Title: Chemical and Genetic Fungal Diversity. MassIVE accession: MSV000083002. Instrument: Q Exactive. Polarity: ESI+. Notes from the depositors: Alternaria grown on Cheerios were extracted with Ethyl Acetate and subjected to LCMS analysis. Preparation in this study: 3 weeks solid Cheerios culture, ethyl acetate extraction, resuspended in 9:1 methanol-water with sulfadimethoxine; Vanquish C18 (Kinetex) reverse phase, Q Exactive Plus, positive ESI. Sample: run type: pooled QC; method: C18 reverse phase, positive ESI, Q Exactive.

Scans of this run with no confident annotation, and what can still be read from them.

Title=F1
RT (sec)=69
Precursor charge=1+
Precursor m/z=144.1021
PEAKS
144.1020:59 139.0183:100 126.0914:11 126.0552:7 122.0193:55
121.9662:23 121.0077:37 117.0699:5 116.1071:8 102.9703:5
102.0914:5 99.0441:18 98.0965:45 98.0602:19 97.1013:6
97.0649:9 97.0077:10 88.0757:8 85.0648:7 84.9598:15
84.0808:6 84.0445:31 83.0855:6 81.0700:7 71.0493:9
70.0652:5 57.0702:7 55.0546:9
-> Ion formula C7H14NO2+; adduct and structure open.

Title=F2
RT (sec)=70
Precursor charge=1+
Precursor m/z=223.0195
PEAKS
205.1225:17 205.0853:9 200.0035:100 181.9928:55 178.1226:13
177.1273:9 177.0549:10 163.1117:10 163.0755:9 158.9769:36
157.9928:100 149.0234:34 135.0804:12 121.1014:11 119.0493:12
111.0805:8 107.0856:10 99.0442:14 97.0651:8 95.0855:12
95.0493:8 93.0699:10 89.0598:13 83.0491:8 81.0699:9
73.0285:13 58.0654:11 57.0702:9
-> Fragments with one fitting formula: 99.0442 C5H7O2+, 95.0493 C6H7O+, 83.0491 C5H7O+, 73.0285 C3H5O2+.

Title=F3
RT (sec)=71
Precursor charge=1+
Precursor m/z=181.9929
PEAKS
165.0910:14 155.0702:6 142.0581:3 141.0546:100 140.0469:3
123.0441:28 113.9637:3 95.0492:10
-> Unknown.

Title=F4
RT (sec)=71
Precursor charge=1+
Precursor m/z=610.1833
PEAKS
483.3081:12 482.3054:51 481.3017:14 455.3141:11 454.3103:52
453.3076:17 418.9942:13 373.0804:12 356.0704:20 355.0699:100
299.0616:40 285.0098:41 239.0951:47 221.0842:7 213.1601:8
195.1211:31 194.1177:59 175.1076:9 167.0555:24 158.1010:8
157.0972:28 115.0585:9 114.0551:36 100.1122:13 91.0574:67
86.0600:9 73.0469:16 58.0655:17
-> Reads as siloxane background ion. A better scan would help confirm this. Estimated probability 0.93.

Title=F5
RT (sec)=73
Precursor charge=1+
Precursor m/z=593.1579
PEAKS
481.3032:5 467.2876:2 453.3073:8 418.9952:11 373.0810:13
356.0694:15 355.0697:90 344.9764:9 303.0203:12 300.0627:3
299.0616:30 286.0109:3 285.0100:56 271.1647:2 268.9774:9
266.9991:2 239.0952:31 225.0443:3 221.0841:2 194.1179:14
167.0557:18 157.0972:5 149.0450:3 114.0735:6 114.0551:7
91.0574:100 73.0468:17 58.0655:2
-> Reads as siloxane background ion. Estimated probability 0.95.

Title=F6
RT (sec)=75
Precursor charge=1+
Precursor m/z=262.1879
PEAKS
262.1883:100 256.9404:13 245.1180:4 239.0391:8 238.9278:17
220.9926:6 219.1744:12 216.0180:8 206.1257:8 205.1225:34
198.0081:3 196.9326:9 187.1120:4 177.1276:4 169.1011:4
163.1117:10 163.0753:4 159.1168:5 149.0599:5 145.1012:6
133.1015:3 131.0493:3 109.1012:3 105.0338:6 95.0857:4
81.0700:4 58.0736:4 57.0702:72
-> Tentative composition C17H25O2+. The selected precursor is its M+1 isotope peak. Estimated probability 0.50.

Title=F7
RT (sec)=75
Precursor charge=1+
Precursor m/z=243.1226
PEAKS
243.1202:34 [precursor] 220.9929:57 219.9490:57 207.1387:27 207.1018:35 [C12H15O3+ (2 H2O lost)]
196.9323:35 181.0499:36 [C9H9O4+ (C3H10O lost)] 165.0909:26 [C10H13O2+ (C2H6O3 lost)] 161.1327:28 139.9822:52
123.1169:41 [C9H15+] 123.0805:66 [C8H11O+] 113.0596:53 [C6H9O2+] 109.1012:54 [C8H13+] 107.0853:29 [C8H11+]
105.0335:55 [C7H5O+] 99.0442:34 [C5H7O2+] 97.1012:35 [C7H13+] 97.0649:28 [C6H9O+] 95.0856:100 [C7H11+]
85.0648:31 [C5H9O+] 83.0855:40 [C6H11+] 81.0700:80 [C6H9+] 71.0855:29 [C5H11+] 71.0493:36 [C4H7O+]
69.0700:38 [C5H9+] 60.0447:39 57.0702:42 [C4H9+]
-> C12H19O5+; most likely C12H18O5 as [M+H]+. No structure assigned. Estimated probability 0.81.

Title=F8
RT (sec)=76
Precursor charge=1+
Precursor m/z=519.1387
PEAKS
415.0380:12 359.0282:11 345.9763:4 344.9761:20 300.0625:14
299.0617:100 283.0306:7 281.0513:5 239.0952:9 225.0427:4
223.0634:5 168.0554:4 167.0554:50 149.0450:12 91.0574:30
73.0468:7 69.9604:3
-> Reads as siloxane background ion. Estimated probability 0.95.

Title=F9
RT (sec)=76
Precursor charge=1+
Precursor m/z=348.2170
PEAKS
329.2105:8 313.2169:5 311.2003:2 307.0648:5 304.1627:15
303.1589:100 [C18H23O4+ (C2H7N lost)] 267.0571:5 248.1047:8 221.1176:6 [C13H17O3+] 189.1641:3
181.0494:7 [C9H9O4+] 163.1120:3 161.0961:2 149.1327:4 [C11H17+] 147.1168:2
145.1006:4 [C11H13+] 141.0547:6 [C7H9O3+] 136.0614:2 133.1015:5 [C10H13+] 123.0444:9 [C7H7O2+]
121.1010:3 113.0598:3 109.1013:16 [C8H13+] 107.0854:3 95.0856:6 [C7H11+]
95.0493:7 [C6H7O+] 81.0699:8 [C6H9+] 74.0964:2
-> Tentative composition C20H30NO4+. Estimated probability 0.59.

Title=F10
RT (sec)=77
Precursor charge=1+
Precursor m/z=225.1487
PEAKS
225.1481:80 [precursor] 207.1380:66 [C13H19O2+ (H2O lost)] 207.1016:26 202.9993:17 179.1067:18 [C11H15O2+ (C2H6O lost)]
165.0910:27 [C10H13O2+ (C3H8O lost)] 161.1325:16 [C12H17+ (CH2O2 + H2O lost)] 155.0704:16 [C8H11O3+ (C5H10 lost)] 149.0962:16 [C10H13O+ (C3H8O2 lost)] 137.0962:19 [C9H13O+ (C4H8O2 lost)]
123.1168:17 [C9H15+] 123.0804:24 [C8H11O+] 123.0441:100 [C7H7O2+] 121.1012:16 119.0856:19 [C9H11+]
109.1013:39 [C8H13+] 109.0649:21 [C7H9O+] 107.0856:19 [C8H11+] 99.0441:29 [C5H7O2+] 95.0855:49 [C7H11+]
95.0493:17 [C6H7O+] 93.0699:18 [C7H9+] 83.0855:18 [C6H11+] 81.0699:31 [C6H9+] 71.0492:25 [C4H7O+]
69.0701:21 [C5H9+] 67.0544:16 [C5H7+] 57.0702:55 [C4H9+]
-> C13H21O3+; most likely C13H20O3 as [M+H]+. No structure assigned. Estimated probability 0.80.

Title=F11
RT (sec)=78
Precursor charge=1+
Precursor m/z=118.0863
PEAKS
118.0863:51 [precursor] 100.1121:4 100.0757:19 [C5H10NO+ (H2O lost)] 95.0492:8 91.0543:100
90.0914:4 [C4H12NO+ (CO lost)] 87.0440:2 79.0543:2 76.9331:3 76.0758:12 [C3H10NO+ (C2H2O lost)]
76.0393:2 73.0842:2 73.0649:2 73.0285:4 [C3H5O2+ (C2H7N lost)] 72.0809:70 [C4H10N+ (CH2O2 lost)]
72.0445:8 [C3H6NO+ (C2H6O lost)] 71.0493:5 [C4H7O+ (CH5NO lost)] 59.0733:2 59.0495:3 58.0654:17 [C3H8N+ (C2H4O2 lost)]
57.0702:5 [C4H9+ (CH3NO2 lost)] 57.0338:2 56.9650:3 55.0545:4 53.0390:4
-> Ion formula C5H12NO2+; adduct and structure open. Estimated probability 1.00.

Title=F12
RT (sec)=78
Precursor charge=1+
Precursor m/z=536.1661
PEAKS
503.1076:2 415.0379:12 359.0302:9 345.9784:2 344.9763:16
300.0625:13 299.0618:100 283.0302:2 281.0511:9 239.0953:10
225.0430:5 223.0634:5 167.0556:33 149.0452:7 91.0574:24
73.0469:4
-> Reads as siloxane background ion. Estimated probability 0.95.

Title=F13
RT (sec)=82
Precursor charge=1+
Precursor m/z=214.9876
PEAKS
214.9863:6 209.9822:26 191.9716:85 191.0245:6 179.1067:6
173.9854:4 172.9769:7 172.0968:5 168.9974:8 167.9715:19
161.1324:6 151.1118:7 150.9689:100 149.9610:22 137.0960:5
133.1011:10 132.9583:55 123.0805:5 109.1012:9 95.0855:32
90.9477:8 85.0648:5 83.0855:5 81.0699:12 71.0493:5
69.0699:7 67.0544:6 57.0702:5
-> Reads as inorganic or metal-containing ion. Estimated probability 0.80.

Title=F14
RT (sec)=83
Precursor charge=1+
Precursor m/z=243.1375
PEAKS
243.1392:100 [precursor] 220.9924:40 220.9061:13 219.9492:19 207.1375:12
183.1014:13 181.0502:20 161.1322:12 [C12H17+ (C4H2O2 lost)] 139.9820:22 123.1170:17 [C9H15+]
123.0805:24 [C8H11O+] 113.0598:24 [C6H9O2+] 109.1012:28 [C8H13+] 107.0855:14 [C8H11+] 105.0336:31 [C7H5O+]
99.0440:14 [C5H7O2+] 97.1012:17 [C7H13+] 97.0648:12 [C6H9O+] 95.0855:41 [C7H11+] 93.0699:12 [C7H9+]
85.0649:13 [C5H9O+] 83.0854:20 [C6H11+] 81.0699:32 [C6H9+] 71.0492:15 [C4H7O+] 69.0700:14 [C5H9+]
67.0544:12 [C5H7+] 60.0447:14 57.0702:22 [C4H9+]
-> Tentative composition C16H19O2+. Estimated probability 0.55.

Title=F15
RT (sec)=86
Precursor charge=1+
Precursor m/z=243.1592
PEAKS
220.9925:100 220.9056:24 219.9487:24 207.1383:33 [C13H19O2+ (2 H2O lost)] 207.1023:32
196.9328:25 181.0499:32 165.0910:21 [C10H13O2+ (C3H10O2 lost)] 161.1320:23 [C12H17+ (CH6O4 lost)] 147.1169:23 [C11H15+ (C2H8O4 lost)]
139.9824:33 123.1167:35 [C9H15+] 123.0804:44 [C8H11O+] 121.1012:24 113.0597:45 [C6H9O2+]
109.1012:51 [C8H13+] 107.0856:25 [C8H11+] 105.0336:74 [C7H5O+] 97.1013:33 [C7H13+] 95.0855:84 [C7H11+]
85.0650:23 [C5H9O+] 83.0856:36 [C6H11+] 81.0700:69 [C6H9+] 71.0493:37 [C4H7O+] 69.0699:26 [C5H9+]
67.0545:23 [C5H7+] 60.0447:28 57.0702:48 [C4H9+]
-> Tentative composition C13H23O4+. Estimated probability 0.80.

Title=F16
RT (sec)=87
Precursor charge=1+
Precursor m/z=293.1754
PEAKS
293.1744:36 [precursor] 288.9350:17 288.0531:98 275.2001:15 275.1647:21 [C17H23O3+ (H2O lost)]
270.9252:25 270.0423:76 252.9745:32 251.9725:16 242.9303:20
237.1122:46 [C13H17O4+ (C4H8 lost)] 221.1173:46 [C13H17O3+ (C4H8O lost)] 214.9339:21 209.1167:23 [C12H17O3+ (C5H8O lost)] 208.9846:20
203.1067:19 [C13H15O2+ (C4H10O2 lost)] 191.0226:21 181.0494:15 [C9H9O4+] 173.0123:15 161.0964:15 [C11H13O+]
158.9741:17 101.0598:100 [C5H9O2+] 99.0442:16 [C5H7O2+] 95.0856:20 [C7H11+] 81.0700:17 [C6H9+]
74.0964:18 59.0495:16 [C3H7O+] 57.0702:40 [C4H9+]
-> Tentative composition C17H25O4+. A better scan would help confirm this. Estimated probability 0.68.

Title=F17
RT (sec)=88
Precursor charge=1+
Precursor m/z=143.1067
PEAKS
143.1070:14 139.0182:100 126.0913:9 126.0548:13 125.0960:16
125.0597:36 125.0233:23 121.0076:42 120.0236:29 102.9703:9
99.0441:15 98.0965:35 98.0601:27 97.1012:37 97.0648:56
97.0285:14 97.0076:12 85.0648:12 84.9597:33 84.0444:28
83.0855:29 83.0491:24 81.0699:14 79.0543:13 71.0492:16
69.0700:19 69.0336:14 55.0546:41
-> C8H15O2+; most likely C8H14O2 as [M+H]+. No structure assigned.

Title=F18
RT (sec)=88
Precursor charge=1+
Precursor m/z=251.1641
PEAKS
251.1642:33 [precursor] 233.1539:11 [C15H21O2+ (H2O lost)] 233.1174:8 205.0858:9 195.1013:9 [C11H15O3+ (C4H8 lost)]
177.0551:14 149.0234:69 135.1168:7 [C10H15+] 121.1012:10 119.0855:6 [C9H11+]
117.0910:17 [C6H13O2+] 109.1014:9 [C8H13+] 109.0651:7 [C7H9O+] 107.0857:9 [C8H11+] 101.0598:7 [C5H9O2+]
99.0439:6 [C5H7O2+] 98.9842:9 97.0648:8 [C6H9O+] 95.0855:13 [C7H11+] 93.0699:9 [C7H9+]
83.0857:7 [C6H11+] 83.0493:7 [C5H7O+] 81.0699:13 [C6H9+] 69.0701:8 [C5H9+] 67.0543:7 [C5H7+]
59.0494:100 [C3H7O+] 57.0702:21 [C4H9+] 57.0338:8 [C3H5O+]
-> Ion formula C15H23O3+; adduct and structure open. A better scan would help confirm this. Estimated probability 0.96.

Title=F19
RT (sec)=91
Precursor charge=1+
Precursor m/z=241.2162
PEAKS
241.2161:92 [precursor] 230.9823:34 226.9512:100 223.1692:27 223.1327:21
212.9719:69 205.1951:25 [C15H25+ (2 H2O lost)] 181.1223:40 149.1325:19 135.1170:32
123.1169:29 [C9H15+] 121.1012:38 111.0804:22 [C7H11O+] 109.1012:46 [C8H13+] 107.0856:30 [C8H11+]
99.0441:25 [C5H7O2+] 97.1012:24 [C7H13+] 97.0648:24 [C6H9O+] 95.0856:60 [C7H11+] 93.0700:28 [C7H9+]
87.0804:31 [C5H11O+] 83.0855:45 [C6H11+] 81.0700:58 [C6H9+] 71.0492:29 [C4H7O+] 69.0700:45 [C5H9+]
67.0544:29 [C5H7+] 57.0702:61 [C4H9+] 55.0546:24 [C4H7+]
-> C15H29O2+; most likely C15H28O2 as [M+H]+. No structure assigned. Estimated probability 0.95.
